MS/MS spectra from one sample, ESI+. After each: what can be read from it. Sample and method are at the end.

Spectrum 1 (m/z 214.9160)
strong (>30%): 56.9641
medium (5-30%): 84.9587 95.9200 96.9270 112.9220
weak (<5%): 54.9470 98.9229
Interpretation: Likely inorganic or metal-containing ion. Retention 0.3 min.

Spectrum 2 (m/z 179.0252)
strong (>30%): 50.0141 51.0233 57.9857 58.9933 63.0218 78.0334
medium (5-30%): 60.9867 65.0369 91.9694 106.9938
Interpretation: Low-mass fragments fit 51.0233 C4H3+. Candidate ion formulas, none certain: C8H7N2OS+ (77% of fragment height). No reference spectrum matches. Retention 0.3 min.

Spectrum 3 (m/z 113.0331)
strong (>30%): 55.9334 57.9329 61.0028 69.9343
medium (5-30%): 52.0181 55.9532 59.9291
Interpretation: Tentative composition C4H5N2O2+. This scan alone may not settle the call. Much of the strong signal is not assigned to this ion. Retention 0.5 min.

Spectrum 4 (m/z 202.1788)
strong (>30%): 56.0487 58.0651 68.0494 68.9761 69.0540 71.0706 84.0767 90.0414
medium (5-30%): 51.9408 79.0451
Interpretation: Tentative composition C11H24NO2+. Much of the strong signal is not assigned to this ion. Retention 0.5 min.

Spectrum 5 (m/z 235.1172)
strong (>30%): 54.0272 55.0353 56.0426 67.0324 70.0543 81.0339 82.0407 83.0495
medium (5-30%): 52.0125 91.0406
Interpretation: The ion is C11H15N4O2+. This scan alone may not settle the call. Much of the strong signal is not assigned to this ion. Retention 0.5 min.

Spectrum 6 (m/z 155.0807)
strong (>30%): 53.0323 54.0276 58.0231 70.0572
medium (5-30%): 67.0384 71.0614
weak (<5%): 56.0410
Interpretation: Tentative composition C7H11N2O2+. This scan alone may not settle the call. Much of the strong signal is not assigned to this ion. Retention 0.5 min.

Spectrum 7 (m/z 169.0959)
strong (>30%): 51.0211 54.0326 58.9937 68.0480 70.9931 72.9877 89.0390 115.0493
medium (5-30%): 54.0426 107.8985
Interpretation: Tentative composition C8H13N2O2+. This scan alone may not settle the call. Much of the strong signal is not assigned to this ion. Retention 0.7 min.

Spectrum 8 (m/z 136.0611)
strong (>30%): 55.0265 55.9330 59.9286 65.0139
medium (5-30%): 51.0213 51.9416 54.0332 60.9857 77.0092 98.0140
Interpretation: Tentative composition C5H6N5+. Much of the strong signal is not assigned to this ion. Retention 0.7 min.

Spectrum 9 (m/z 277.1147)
strong (>30%): 58.0649 [C3H8N+] 77.0384 [C6H5+] 107.0491 [C7H7O+]
medium (5-30%): 55.0157 57.0187 68.0482 [C4H6N+] 69.0509 78.0463 91.0513 [C2H7N2O2+] 95.0231 [C4H3N2O+]
Interpretation: [M+H]+ of C14H16N2O4; a weak lead is cyclo(3-Hydroxy-Pro-Tyr), O=C1NC(Cc2ccc(O)cc2)C(=O)N2CC(O)CC12 or something close to it. Class: Carboxylic acids and derivatives. This scan alone may not settle the call. Retention 0.7 min.
Possible structures for C14H16N2O4 [M+H]+ (probability): cyclo(3-Hydroxy-Pro-Tyr), O=C1NC(Cc2ccc(O)cc2)C(=O)N2CC(O)CC12 0.58 | something else 0.42

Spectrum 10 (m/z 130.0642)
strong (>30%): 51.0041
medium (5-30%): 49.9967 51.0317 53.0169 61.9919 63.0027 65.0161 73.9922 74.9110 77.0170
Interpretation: The ion is C9H8N+. This scan alone may not settle the call. Much of the strong signal is not assigned to this ion. Retention 0.8 min.

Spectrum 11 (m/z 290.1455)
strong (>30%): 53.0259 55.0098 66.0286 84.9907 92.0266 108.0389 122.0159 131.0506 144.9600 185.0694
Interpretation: Tentative composition C13H21N3NaO3+. Another ion of the same compound would help confirm this. Retention 0.8 min.

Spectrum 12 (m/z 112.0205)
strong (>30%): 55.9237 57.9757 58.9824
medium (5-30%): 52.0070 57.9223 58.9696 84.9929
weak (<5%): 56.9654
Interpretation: Likely inorganic or metal-containing ion. This scan alone may not settle the call. Retention 0.8 min.

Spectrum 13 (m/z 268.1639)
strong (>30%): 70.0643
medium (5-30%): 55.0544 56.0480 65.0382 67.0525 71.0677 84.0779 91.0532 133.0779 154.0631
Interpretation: Low-mass fragments fit 70.0643 C4H8N+, 56.0480 C3H6N+, 55.0544 C4H7+. Possible markers: 70.0643 (proline immonium). Candidate ion formulas, none certain: C13H22N3O3+ (67% of fragment height). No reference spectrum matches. Retention 0.9 min.

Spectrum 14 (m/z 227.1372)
strong (>30%): 65.0275 68.0362 80.0369
medium (5-30%): 58.0556 76.0033 [CH2NO3+] 77.0248 93.0287 115.0356 118.0300 [C7H4NO+] 157.0372
Interpretation: Likely formula C11H18N2O3 ([M+H]+, ion C11H19N2O3+). This scan alone may not settle the call. Retention 0.9 min.

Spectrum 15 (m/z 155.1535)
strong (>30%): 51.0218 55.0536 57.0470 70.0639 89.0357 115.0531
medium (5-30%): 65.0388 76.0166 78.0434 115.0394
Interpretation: The ion is C9H19N2+. This scan alone may not settle the call. Much of the strong signal is not assigned to this ion. Retention 0.9 min.

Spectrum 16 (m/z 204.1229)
strong (>30%): 53.0383 [C4H5+] 65.0122 [C3HN2+] 92.0223
medium (5-30%): 54.0370 55.0286 [C2H3N2+] 55.0528 [C4H7+] 64.9678 67.0299 [C3H3N2+] 80.0504 [C5H6N+] 82.0649 [C5H8N+]
Interpretation: Tentative composition C10H14N5+. Retention 1.1 min.
Possible structures for C10H13N5 [M+H]+ (probability): 3-(3-methylbut-2-enyl)-9H-purin-6-imine, CC(C)=CCn1cnc(=N)c2nc[nH]c21 0.16 | something else 0.84

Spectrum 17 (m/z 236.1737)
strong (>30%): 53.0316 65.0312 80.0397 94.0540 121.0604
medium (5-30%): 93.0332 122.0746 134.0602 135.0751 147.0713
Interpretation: Tentative composition C13H22N3O+. This scan alone may not settle the call. Much of the strong signal is not assigned to this ion. Retention 1.3 min.

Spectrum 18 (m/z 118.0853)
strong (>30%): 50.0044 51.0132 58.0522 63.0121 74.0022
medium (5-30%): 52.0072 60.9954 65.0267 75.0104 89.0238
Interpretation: The ion is C5H12NO2+. This scan alone may not settle the call. Much of the strong signal is not assigned to this ion. Retention 1.4 min.

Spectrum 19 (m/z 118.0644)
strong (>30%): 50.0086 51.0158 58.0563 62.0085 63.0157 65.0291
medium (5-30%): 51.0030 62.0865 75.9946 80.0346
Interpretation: Tentative composition C8H8N+. Much of the strong signal is not assigned to this ion. Retention 1.4 min.

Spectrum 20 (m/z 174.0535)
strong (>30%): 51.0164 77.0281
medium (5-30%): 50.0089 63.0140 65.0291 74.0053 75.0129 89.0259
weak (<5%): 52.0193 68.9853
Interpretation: The ion is C10H8NO2+. This scan alone may not settle the call. Much of the strong signal is not assigned to this ion. Retention 1.4 min.

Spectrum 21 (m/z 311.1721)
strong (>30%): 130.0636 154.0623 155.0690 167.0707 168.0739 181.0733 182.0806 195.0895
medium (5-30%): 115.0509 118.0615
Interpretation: Likely formula C19H22N2O2 ([M+H]+, ion C19H23N2O2+). Much of the strong signal is not assigned to this ion. Retention 1.5 min.

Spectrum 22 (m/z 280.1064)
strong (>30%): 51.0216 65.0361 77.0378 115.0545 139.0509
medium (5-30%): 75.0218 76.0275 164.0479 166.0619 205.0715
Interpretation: Low-mass fragments fit 115.0545 C9H7+. Formula: undetermined. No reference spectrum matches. Retention 1.5 min.

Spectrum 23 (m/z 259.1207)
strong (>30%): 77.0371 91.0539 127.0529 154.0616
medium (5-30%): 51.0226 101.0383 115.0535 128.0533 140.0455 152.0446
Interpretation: Candidate ion formulas, none certain: C10H19N4O2S+ (90% of fragment height). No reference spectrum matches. Retention 1.5 min.

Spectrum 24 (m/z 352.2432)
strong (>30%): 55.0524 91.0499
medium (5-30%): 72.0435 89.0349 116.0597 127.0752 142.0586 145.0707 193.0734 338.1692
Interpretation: Low-mass fragments fit 72.0435 C3H6NO+, 55.0524 C4H7+. Formula: undetermined. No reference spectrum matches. Retention 1.6 min.

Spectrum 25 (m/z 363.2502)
strong (>30%): 55.0541 [C4H7+] 67.0534 [C5H7+] 77.0383 [C6H5+] 91.0536 [C7H7+] 93.0683 [C7H9+] 131.0862 [C10H11+] 167.0830
medium (5-30%): 95.0849 [C7H11+] 142.0787 153.0664
Interpretation: Likely formula C22H34O4 ([M+H]+, ion C22H35O4+). Retention 1.6 min.

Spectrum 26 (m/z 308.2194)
strong (>30%): 94.0641 [C6H8N+] 122.0592 [C7H8NO+]
medium (5-30%): 53.0372 [C4H5+] 55.0536 [C4H7+] 67.0525 [C5H7+] 77.0371 [C6H5+] 79.0528 [C6H7+] 95.0683 135.0662 149.0789
Interpretation: Likely formula C18H29NO3 ([M+H]+, ion C18H30NO3+). Class: Pyridines and derivatives. Retention 1.6 min.
Possible structures for C18H29NO3 [M+H]+ (probability): 1-hydroxy-12-(5-hydroxy-6-methylpyridin-2-yl)dodecan-6-one, Cc1nc(CCCCCCC(=O)CCCCCO)ccc1O 0.19 | something else 0.81

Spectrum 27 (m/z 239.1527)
strong (>30%): 115.0533 [C9H7+] 127.0542 [C10H7+] 128.0525 140.0478 [C10H6N+] 154.0625 181.0736 [C12H9N2+]
medium (5-30%): 65.0377 [C5H5+] 77.0368 [C6H5+] 89.0359 155.0722
Interpretation: Tentative composition C16H19N2+. Retention 1.6 min.

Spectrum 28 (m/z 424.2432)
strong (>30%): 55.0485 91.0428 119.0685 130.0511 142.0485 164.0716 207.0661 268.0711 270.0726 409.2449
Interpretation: Tentative composition C24H35NNaO4+. Another ion of the same compound would help confirm this. Retention 1.6 min.

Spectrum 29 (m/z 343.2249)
strong (>30%): 55.0537 [C4H7+] 77.0372 [C6H5+] 79.0521 81.0688 [C6H9+] 91.0526 [C7H7+] 93.0695 [C7H9+] 103.0498 128.0589 129.0676 142.0748
Interpretation: Likely formula C22H30O3 ([M+H]+, ion C22H31O3+). Retention 1.6 min.

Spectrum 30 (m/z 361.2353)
strong (>30%): 55.0537 [C4H7+] 67.0529 [C5H7+] 77.0372 [C6H5+] 79.0537 [C6H7+] 81.0691 [C6H9+] 91.0540 [C7H7+] 107.0458 128.0600 141.0712 155.0831
Interpretation: Likely formula C22H32O4 ([M+H]+, ion C22H33O4+). Retention 1.6 min.

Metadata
Sample origin: Antarctic bacteria
MS platform: Agilent QTOF
Preparation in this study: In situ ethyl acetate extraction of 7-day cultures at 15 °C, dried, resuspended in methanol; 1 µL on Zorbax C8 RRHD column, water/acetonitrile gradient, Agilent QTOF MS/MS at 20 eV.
Sample: medium: M1
Data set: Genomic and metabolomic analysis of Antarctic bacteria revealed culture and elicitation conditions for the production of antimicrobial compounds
Keywords: Metabolome, Antarctic, Bacteria
